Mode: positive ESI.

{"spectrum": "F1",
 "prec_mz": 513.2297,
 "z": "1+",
 "ions": [[513.2294, 999, "C23H38NaO11+ precursor"], [83.0492, 709, "C5H7O+"], [453.2088, 657, "C21H34NaO9+ (loss of C2H4O2)"], [147.1167, 409, "C11H15+"], [191.1428, 394, "C13H19O+"], [145.1011, 374, "C11H13+"], [131.0854, 322, "C10H11+"], [393.1877, 272, "C19H30NaO7+"], [173.1324, 252, "C13H17+"], [117.0698, 205, "C9H9+"], [91.0542, 182, "C7H7+"], [119.0855, 172, "C9H11+"], [93.0698, 160, "C7H9+"], [333.1672, 158, "C17H26NaO5+"], [81.0699, 154, "C6H9+"], [105.0697, 151, "C8H9+"], [107.0855, 146, "C8H11+"], [89.0596, 145, "C4H9O2+"], [95.0854, 123, "C7H11+"], [79.0543, 106, "C6H7+"], [109.0647, 94, "C7H9O+"], [273.1459, 86, "C15H22NaO3+"], [67.0545, 86, "C5H7+"], [133.0861, 69], [135.0804, 69, "C9H11O+"], [454.2128, 68], [111.0805, 66, "C7H11O+"], [59.0496, 61, "C3H7O+"]]}
Assignment: C23H38NaO11+; most likely C23H38O11 as [M+Na]+. No structure assigned. This ion alone may not settle the call. Confidence 0.80. It comes off at 4.6 min.

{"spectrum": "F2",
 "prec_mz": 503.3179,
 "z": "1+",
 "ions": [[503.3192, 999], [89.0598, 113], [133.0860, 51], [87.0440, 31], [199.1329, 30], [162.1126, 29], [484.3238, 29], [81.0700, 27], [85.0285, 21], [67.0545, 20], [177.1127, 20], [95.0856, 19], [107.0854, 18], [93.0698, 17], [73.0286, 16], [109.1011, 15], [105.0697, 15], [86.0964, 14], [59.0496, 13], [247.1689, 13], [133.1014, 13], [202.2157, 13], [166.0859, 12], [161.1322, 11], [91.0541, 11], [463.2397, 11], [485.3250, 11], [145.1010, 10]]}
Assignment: Small ions: 162.1126 C7H16NO3+, 161.1322 C12H17+, 145.1010 C11H13+, 109.1011 C8H13+, 107.0854 C8H11+, 105.0697 C8H9+, 95.0856 C7H11+, 93.0698 C7H9+, 91.0541 C7H7+, 89.0598 C4H9O2+, 87.0440 C4H7O2+, 86.0964 C5H12N+, 85.0285 C4H5O2+, 81.0700 C6H9+, 73.0286 C3H5O2+, 67.0545 C5H7+, 59.0496 C3H7O+. Formula: undetermined. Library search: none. It comes off at 4.6 min.

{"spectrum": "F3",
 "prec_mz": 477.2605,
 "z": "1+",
 "ions": [[345.2177, 999, "C20H29N2O3+"], [89.0597, 540], [285.1957, 390, "C18H25N2O+"], [133.0861, 298], [73.0287, 289, "C3H5O2+"], [172.0759, 205, "C11H10NO+"], [130.0652, 180, "C9H8N+"], [310.1787, 169, "C20H24NO2+"], [327.2058, 164, "C20H27N2O2+"], [284.1996, 130, "C19H26NO+"], [81.0700, 130, "C6H9+"], [328.1897, 126, "C20H26NO3+"], [212.0710, 105, "C13H10NO2+"], [346.2209, 104], [190.0859, 97, "C11H12NO2+"], [292.1694, 96], [282.1842, 95, "C19H24NO+"], [268.1706, 92, "C18H22NO+"], [177.1129, 91], [95.0855, 89, "C7H11+"], [159.1172, 88, "C12H15+"], [87.0442, 88, "C4H7O2+"], [158.0605, 82, "C10H8NO+"], [93.0699, 82, "C7H9+"], [147.0553, 81, "C8H7N2O+"], [184.0761, 80, "C12H10NO+"], [219.0767, 79, "C11H11N2O3+"], [146.0600, 78, "C9H8NO+"]]}
Assignment: C25H37N2O7+; most likely C25H36N2O7 as [M+H]+. No structure assigned. Confidence 0.78. It comes off at 4.6 min.

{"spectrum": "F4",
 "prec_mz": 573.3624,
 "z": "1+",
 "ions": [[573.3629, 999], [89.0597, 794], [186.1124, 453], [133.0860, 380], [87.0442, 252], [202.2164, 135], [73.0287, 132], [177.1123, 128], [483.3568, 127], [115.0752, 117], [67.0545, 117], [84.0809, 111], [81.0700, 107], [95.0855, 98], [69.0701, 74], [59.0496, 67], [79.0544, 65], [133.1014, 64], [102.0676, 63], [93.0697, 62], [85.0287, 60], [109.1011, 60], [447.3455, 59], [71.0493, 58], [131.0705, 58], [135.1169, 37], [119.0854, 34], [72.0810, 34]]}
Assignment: Small ions: 131.0705 C6H11O3+, 115.0752 C6H11O2+, 109.1011 C8H13+, 95.0855 C7H11+, 93.0697 C7H9+, 89.0597 C4H9O2+, 87.0442 C4H7O2+, 85.0287 C4H5O2+, 84.0809 C5H10N+, 81.0700 C6H9+, 79.0544 C6H7+, 73.0287 C3H5O2+, 71.0493 C4H7O+, 69.0701 C5H9+, 67.0545 C5H7+, 59.0496 C3H7O+. Formula: undetermined. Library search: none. It comes off at 4.7 min.

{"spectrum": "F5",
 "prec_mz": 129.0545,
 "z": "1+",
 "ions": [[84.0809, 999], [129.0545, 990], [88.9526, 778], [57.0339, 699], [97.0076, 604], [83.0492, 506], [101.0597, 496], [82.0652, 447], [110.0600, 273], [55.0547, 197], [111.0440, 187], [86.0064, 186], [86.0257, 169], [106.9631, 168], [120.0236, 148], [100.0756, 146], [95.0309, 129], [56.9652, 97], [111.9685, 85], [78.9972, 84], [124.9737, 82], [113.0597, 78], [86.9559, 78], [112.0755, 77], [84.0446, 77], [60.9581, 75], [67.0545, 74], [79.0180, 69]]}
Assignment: Precursor loses H2O to 111.0440, CO to 101.0597, CH2O2 to 83.0492, C2H2O3 to 55.0547. Small ions: 113.0597 C6H9O2+, 111.0440 C6H7O2+, 101.0597 C5H9O2+, 84.0446 C4H6NO+, 83.0492 C5H7O+, 67.0545 C5H7+, 57.0339 C3H5O+, 55.0547 C4H7+. Formula: undetermined. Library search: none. It comes off at 4.7 min.

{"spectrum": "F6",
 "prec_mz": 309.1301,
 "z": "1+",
 "ions": [[309.1304, 999, "C14H22NaO6+ precursor"], [125.0961, 465, "C8H13O+"], [249.1096, 391, "C12H18NaO4+ (loss of C2H4O2)"], [107.0855, 176, "C8H11+"], [79.0543, 60, "C6H7+"], [167.1066, 53, "C10H15O2+"], [81.0700, 50, "C6H9+"], [209.2011, 35], [189.0887, 34, "C10H14NaO2+"], [227.1275, 32, "C12H19O4+ (loss of C2H3NaO2)"], [286.9320, 27], [95.0491, 26, "C6H7O+"], [250.1129, 24], [126.0993, 20], [109.0647, 19, "C7H9O+"], [105.0697, 16], [91.0541, 13], [287.0944, 10], [67.0546, 10]]}
Assignment: C14H22NaO6+; most likely C14H22O6 as [M+Na]+. No structure assigned. A better scan would help confirm this. Confidence 0.72. It comes off at 4.7 min.

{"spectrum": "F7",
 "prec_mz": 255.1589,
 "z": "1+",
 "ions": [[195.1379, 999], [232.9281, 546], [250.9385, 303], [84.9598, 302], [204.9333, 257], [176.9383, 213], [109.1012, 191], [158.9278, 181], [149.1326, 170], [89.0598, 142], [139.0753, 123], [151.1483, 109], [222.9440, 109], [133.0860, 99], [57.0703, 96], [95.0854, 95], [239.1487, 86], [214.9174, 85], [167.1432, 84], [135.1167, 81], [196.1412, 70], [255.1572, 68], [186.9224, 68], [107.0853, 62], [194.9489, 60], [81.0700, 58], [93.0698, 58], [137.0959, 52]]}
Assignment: C14H23O4+; most likely C14H22O4 as [M+H]+. No structure assigned. Some main peaks are unassigned, so the spectrum may be mixed. It comes off at 4.7 min.

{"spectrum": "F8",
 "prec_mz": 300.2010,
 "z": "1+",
 "ions": [[89.0597, 999, "C4H9O2+ from *CCOCCO"], [133.0859, 519], [283.1748, 318, "C12H27O7+ (loss of NH3)"], [93.0699, 207, "C7H9+"], [121.1011, 157, "C9H13+"], [177.1123, 148], [81.0700, 121, "C6H9+"], [79.0544, 100, "C6H7+"], [249.1564, 95], [95.0855, 93, "C7H11+"], [119.0854, 78, "C9H11+"], [67.0546, 65, "C5H7+"], [107.0855, 64, "C8H11+"], [240.1503, 53], [163.1116, 50, "C11H15O+"], [109.1013, 50, "C8H13+"], [83.0854, 49, "C6H11+"], [135.1170, 47, "C10H15+"], [85.0648, 45, "C5H9O+"], [69.0703, 41, "C5H9+"], [195.1234, 37], [105.0702, 37], [91.0544, 36], [99.0805, 35], [55.0548, 35], [159.1170, 33], [161.1327, 32], [71.0495, 32]]}
Assignment: [M+NH4]+ of C12H26O7, probably Hexaethylene glycol, OCCOCCOCCOCCOCCOCCO. A better scan would help confirm this. Confidence 0.77. It comes off at 4.7 min.
Candidates for C12H26O7 [M+NH4]+, with the chance of each: Hexaethylene glycol, OCCOCCOCCOCCOCCOCCO, p=77% | none of these, p=23%

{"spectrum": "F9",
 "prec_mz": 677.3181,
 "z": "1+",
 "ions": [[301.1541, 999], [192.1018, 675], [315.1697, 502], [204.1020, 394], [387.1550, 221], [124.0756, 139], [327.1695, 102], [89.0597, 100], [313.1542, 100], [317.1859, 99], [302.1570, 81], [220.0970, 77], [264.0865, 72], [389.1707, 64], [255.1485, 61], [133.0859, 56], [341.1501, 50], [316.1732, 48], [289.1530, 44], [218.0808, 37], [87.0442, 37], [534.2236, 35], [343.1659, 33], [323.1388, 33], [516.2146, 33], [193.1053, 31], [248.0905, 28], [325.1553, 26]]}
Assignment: Small ions: 124.0756 C7H10NO+, 89.0597 C4H9O2+. Formula: undetermined. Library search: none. It comes off at 4.7 min.

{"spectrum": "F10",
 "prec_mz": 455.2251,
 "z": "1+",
 "ions": [[401.3051, 999], [455.2273, 903, "C21H36NaO9+ precursor"], [85.0649, 674, "C5H9O+"], [402.3082, 617], [395.2053, 573], [133.1011, 564], [105.0699, 378, "C8H9+"], [95.0855, 331, "C7H11+"], [335.1822, 281, "C17H28NaO5+"], [91.0542, 273, "C7H7+"], [129.0910, 242, "C7H13O2+"], [107.0855, 238, "C8H11+"], [119.0855, 236, "C9H11+"], [383.2948, 235], [93.0699, 214, "C7H9+"], [81.0699, 214, "C6H9+"], [67.0545, 190, "C5H7+"], [71.0494, 186, "C4H7O+"], [365.2844, 186], [175.1483, 184, "C13H19+"], [384.2979, 169], [109.1012, 153, "C8H13+"], [111.0803, 148, "C7H11O+"], [387.1144, 146], [135.1167, 134, "C10H15+"], [89.0598, 132, "C4H9O2+"], [275.1615, 131, "C15H24NaO3+"], [395.1651, 123]]}
Assignment: C21H36NaO9+; most likely C21H36O9 as [M+Na]+. No structure assigned. Confidence 0.77. It comes off at 4.7 min.

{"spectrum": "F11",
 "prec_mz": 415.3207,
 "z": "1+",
 "ions": [[89.0597, 999], [133.0859, 500], [230.1209, 392], [109.1012, 321, "C8H13+"], [245.0452, 203], [81.0700, 201, "C6H9+"], [95.0856, 195, "C7H11+"], [379.3033, 155], [119.0855, 140, "C9H11+"], [143.1067, 131, "C8H15O2+"], [107.0854, 122, "C8H11+"], [387.1149, 120], [133.1007, 115], [251.1793, 114], [415.3247, 112, "C27H43O3+ precursor"], [145.1013, 111, "C11H13+"], [177.1124, 110], [175.1479, 108, "C13H19+"], [112.0757, 104], [147.1170, 104, "C11H15+"], [184.1156, 100], [253.1952, 99, "C19H25+"], [93.0698, 96, "C7H9+"], [397.3154, 95], [105.0699, 94, "C8H9+"], [69.0702, 94, "C5H9+"], [159.1170, 85, "C12H15+"], [131.0850, 84, "C10H11+"]]}
Assignment: C27H43O3+; most likely C27H42O3 as [M+H]+. No structure assigned. Confidence 0.74. It comes off at 4.7 min.

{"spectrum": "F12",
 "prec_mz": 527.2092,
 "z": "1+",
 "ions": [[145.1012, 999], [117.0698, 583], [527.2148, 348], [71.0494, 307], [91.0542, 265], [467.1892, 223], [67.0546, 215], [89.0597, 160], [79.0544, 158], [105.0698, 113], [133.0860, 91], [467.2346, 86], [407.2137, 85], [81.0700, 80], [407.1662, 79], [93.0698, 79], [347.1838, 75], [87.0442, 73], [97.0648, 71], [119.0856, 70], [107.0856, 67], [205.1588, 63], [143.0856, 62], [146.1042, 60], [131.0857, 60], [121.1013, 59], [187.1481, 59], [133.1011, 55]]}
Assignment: Precursor loses C2H4O2 to 467.1892. Small ions: 145.1012 C11H13+, 143.0856 C11H11+, 131.0857 C10H11+, 121.1013 C9H13+, 119.0856 C9H11+, 117.0698 C9H9+, 107.0856 C8H11+, 105.0698 C8H9+, 97.0648 C6H9O+, 93.0698 C7H9+, 91.0542 C7H7+, 89.0597 C4H9O2+, 87.0442 C4H7O2+, 81.0700 C6H9+, 79.0544 C6H7+, 71.0494 C4H7O+, 67.0546 C5H7+. Candidate ion formulas, none certain: C20H35N2O14+ (93% of fragment height); C29H35O7S+ (93% of fragment height). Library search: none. It comes off at 4.7 min.

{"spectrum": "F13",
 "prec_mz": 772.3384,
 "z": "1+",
 "ions": [[89.0598, 999, "C4H9O2+"], [385.0921, 865, "C20H17O8+"], [133.0860, 611], [81.0336, 533, "C5H5O+"], [429.1163, 426], [131.0852, 318, "C10H11+"], [87.0442, 300, "C4H7O2+"], [83.0493, 291, "C5H7O+"], [79.0544, 266, "C6H7+"], [81.0701, 259, "C6H9+"], [93.0699, 238, "C7H9+"], [91.0545, 221, "C7H7+"], [105.0696, 211, "C8H9+"], [193.0495, 206, "C10H9O4+"], [95.0492, 190, "C6H7O+"], [67.0547, 182, "C5H7+"], [133.1015, 168], [95.0856, 163, "C7H11+"], [119.0857, 162, "C9H11+"], [157.1013, 151, "C12H13+"], [177.1126, 147, "C8H17O4+"], [121.0648, 147, "C8H9O+"], [97.0648, 140, "C6H9O+"], [117.0698, 137, "C9H9+"], [301.1543, 134], [107.0855, 128, "C8H11+"], [71.0495, 127, "C4H7O+"], [55.0548, 123, "C4H7+"]]}
Assignment: C36H54NO17+; most likely C36H50O17 as [M+NH4]+. No structure assigned. A better scan would help confirm this. Confidence 0.71. It comes off at 4.7 min.

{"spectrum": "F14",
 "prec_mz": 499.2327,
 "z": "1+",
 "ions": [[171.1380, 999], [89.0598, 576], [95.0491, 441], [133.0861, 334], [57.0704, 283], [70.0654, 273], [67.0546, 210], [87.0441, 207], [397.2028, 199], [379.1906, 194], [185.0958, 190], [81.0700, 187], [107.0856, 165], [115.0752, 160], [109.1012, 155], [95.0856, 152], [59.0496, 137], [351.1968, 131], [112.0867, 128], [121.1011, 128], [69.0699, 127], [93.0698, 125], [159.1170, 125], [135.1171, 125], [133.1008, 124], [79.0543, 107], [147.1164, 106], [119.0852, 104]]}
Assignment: Small ions: 171.1380 C10H19O2+, 159.1170 C12H15+, 147.1164 C11H15+, 135.1171 C10H15+, 121.1011 C9H13+, 119.0852 C9H11+, 112.0867 C5H10N3+, 109.1012 C8H13+, 107.0856 C8H11+, 95.0856 C7H11+, 95.0491 C6H7O+, 93.0698 C7H9+, 89.0598 C4H9O2+, 87.0441 C4H7O2+, 81.0700 C6H9+, 79.0543 C6H7+, 70.0654 C4H8N+, 69.0699 C5H9+, 67.0546 C5H7+, 59.0496 C3H7O+, 57.0704 C4H9+. Formula: undetermined. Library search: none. It comes off at 4.7 min.

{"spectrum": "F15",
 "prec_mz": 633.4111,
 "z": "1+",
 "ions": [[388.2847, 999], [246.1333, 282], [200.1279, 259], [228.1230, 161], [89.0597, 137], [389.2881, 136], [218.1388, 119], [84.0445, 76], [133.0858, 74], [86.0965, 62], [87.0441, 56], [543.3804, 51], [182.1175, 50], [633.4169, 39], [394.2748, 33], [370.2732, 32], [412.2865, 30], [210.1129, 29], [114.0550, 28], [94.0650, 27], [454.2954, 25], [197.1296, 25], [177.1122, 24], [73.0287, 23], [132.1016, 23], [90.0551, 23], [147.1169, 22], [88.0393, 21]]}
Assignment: Small ions: 89.0597 C4H9O2+, 87.0441 C4H7O2+, 86.0965 C5H12N+, 84.0445 C4H6NO+. Candidate ion formulas, none certain: C35H57N2O8+ (100% of fragment height). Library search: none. It comes off at 4.8 min.

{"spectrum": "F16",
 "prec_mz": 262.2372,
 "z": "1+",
 "ions": [[262.2375, 999, "C14H32NO3+ precursor"], [214.2165, 388, "C13H28NO+ (loss of CH4O2)"], [122.0810, 80, "C4H12NO3+"], [88.0757, 68, "C4H10NO+"], [74.0603, 63, "C3H8NO+"], [90.9766, 54], [56.0500, 47, "C3H6N+"], [58.0656, 40, "C3H8N+"], [57.0704, 39, "C4H9+"], [199.1889, 38], [118.0862, 35, "C5H12NO2+"], [95.0855, 30, "C7H11+"], [81.0700, 30, "C6H9+"], [86.0603, 23, "C4H8NO+"], [240.1200, 22], [56.9651, 21], [217.0750, 20], [215.2198, 19], [244.9363, 19], [199.0638, 17], [67.0546, 17, "C5H7+"], [231.1136, 17], [69.0702, 17, "C5H9+"], [71.0857, 16, "C5H11+"], [98.9752, 16], [222.1084, 15], [109.1011, 15], [55.0546, 14]]}
Assignment: Tentatively N,N-bis(2-hydroxyethyl)decan-1-amine oxide, CCCCCCCCCC[N+]([O-])(CCO)CCO or a related isomer (C14H31NO3, [M+H]+). Confidence 0.60. It comes off at 4.8 min.
Candidates for C14H31NO3 [M+H]+, with the chance of each: N,N-bis(2-hydroxyethyl)decan-1-amine oxide, CCCCCCCCCC[N+]([O-])(CCO)CCO, p=60% | none of these, p=40%

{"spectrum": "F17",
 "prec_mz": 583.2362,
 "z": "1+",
 "ions": [[89.0597, 999, "C4H9O2+"], [133.0860, 579], [87.0441, 464, "C4H7O2+"], [583.2318, 426, "C26H40NaO13+ precursor"], [143.0856, 343, "C11H11+"], [523.2120, 334, "C24H36NaO11+ (loss of C2H4O2)"], [239.1647, 324, "C14H23O3+"], [201.1278, 306, "C14H17O+"], [463.1889, 277], [81.0700, 213, "C6H9+"], [117.0699, 196, "C9H9+"], [131.0856, 191, "C10H11+"], [159.1166, 190, "C12H15+"], [79.0544, 187, "C6H7+"], [105.0700, 181, "C8H9+"], [93.0700, 181, "C7H9+"], [67.0546, 178, "C5H7+"], [119.0856, 175, "C9H11+"], [107.0855, 169, "C8H11+"], [403.1694, 167], [177.1127, 160, "C8H17O4+"], [95.0492, 159, "C6H7O+"], [301.1548, 151], [73.0285, 134, "C3H5O2+"], [91.0542, 131, "C7H7+"], [95.0855, 130, "C7H11+"], [261.1485, 128, "C16H21O3+"], [447.3477, 119]]}
Assignment: Ion formula probably C26H40NaO13+. A better scan would help confirm this. Confidence 0.72. It comes off at 4.8 min.

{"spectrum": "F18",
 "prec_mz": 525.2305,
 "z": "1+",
 "ions": [[145.1011, 999, "C11H13+"], [525.2288, 933, "C24H38NaO11+ precursor"], [465.2086, 619, "C22H34NaO9+ (loss of C2H4O2)"], [405.1880, 391, "C20H30NaO7+"], [185.1324, 316, "C14H17+"], [143.0856, 240, "C11H11+"], [345.1678, 234, "C18H26NaO5+"], [117.0698, 233, "C9H9+"], [203.1429, 202, "C14H19O+"], [91.0541, 169, "C7H7+"], [105.0699, 162, "C8H9+"], [89.0597, 138, "C4H9O2+"], [285.1452, 135, "C16H22NaO3+"], [129.0698, 133, "C10H9+"], [93.0698, 130, "C7H9+"], [79.0544, 110, "C6H7+"], [119.0854, 108, "C9H11+"], [157.1012, 101, "C12H13+"], [133.1009, 97], [161.1328, 96, "C12H17+"], [81.0700, 95, "C6H9+"], [67.0546, 93, "C5H7+"], [131.0856, 91, "C10H11+"], [107.0854, 90, "C8H11+"], [97.0647, 75, "C6H9O+"], [159.1169, 74, "C12H15+"], [133.0859, 72], [95.0856, 68, "C7H11+"]]}
Assignment: C24H38NaO11+; most likely C24H38O11 as [M+Na]+. No structure assigned. Confidence 0.78. It comes off at 4.8 min.

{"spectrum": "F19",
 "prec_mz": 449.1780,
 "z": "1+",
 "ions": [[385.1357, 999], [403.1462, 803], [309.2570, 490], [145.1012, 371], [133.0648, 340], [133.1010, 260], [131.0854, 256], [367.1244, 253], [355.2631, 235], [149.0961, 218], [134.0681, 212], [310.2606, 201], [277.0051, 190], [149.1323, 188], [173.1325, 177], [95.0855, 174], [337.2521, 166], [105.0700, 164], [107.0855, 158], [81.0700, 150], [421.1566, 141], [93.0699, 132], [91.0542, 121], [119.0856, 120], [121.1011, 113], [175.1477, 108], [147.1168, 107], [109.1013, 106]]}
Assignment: Small ions: 173.1325 C13H17+, 149.1323 C11H17+, 149.0961 C10H13O+, 147.1168 C11H15+, 145.1012 C11H13+, 131.0854 C10H11+, 121.1011 C9H13+, 119.0856 C9H11+, 109.1013 C8H13+, 107.0855 C8H11+, 105.0700 C8H9+, 95.0855 C7H11+, 93.0699 C7H9+, 91.0542 C7H7+, 81.0700 C6H9+. Formula: undetermined. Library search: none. It comes off at 4.8 min.

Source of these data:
Sample origin: Homo sapiens
Mass spectrometer: Q Exactive
Study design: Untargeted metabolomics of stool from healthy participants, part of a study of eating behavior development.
Run details: clinical group: healthy; extract: ethanol-water (9:1); material: stool; method: C18 RP-UHPLC, Q Exactive, positive mode
Dataset: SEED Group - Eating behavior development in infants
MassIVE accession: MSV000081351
